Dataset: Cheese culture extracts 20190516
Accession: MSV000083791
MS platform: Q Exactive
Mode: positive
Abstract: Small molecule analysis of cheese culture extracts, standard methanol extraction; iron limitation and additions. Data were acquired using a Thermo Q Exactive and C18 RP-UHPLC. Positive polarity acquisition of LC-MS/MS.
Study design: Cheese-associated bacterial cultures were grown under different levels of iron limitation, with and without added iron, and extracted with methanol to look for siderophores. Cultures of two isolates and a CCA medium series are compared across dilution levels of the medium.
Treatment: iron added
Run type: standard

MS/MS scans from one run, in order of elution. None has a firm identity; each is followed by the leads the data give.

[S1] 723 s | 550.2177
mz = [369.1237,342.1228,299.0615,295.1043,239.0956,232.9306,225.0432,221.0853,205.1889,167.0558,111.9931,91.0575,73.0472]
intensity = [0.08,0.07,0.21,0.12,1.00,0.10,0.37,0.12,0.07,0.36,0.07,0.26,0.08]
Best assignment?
Reads as siloxane background ion. (p = 0.95)

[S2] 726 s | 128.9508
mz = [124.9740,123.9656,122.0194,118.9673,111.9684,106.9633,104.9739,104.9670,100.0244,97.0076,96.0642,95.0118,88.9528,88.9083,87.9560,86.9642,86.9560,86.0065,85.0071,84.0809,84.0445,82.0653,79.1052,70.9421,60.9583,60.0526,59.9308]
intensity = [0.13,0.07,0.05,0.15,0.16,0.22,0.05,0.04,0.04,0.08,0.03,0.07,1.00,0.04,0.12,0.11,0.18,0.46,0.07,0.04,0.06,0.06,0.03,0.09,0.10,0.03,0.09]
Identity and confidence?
Best ion formula, uncertain: C2H3Cl2O2+. Some main peaks are unassigned, so the spectrum may be mixed.

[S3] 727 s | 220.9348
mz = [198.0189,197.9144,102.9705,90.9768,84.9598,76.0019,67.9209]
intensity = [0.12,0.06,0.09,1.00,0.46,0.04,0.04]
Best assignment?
Reads as inorganic or metal-containing ion. (p = 0.80)

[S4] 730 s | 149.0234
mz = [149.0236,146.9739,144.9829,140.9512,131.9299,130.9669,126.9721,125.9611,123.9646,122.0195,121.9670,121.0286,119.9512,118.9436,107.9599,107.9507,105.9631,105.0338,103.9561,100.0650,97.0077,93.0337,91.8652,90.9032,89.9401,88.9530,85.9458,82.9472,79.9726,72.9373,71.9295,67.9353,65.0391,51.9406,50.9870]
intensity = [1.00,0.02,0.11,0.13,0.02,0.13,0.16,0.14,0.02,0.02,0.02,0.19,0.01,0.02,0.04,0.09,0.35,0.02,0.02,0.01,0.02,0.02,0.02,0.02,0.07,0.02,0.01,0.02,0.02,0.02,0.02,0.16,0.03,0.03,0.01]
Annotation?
Best ion formula, uncertain: C8H5O3+.
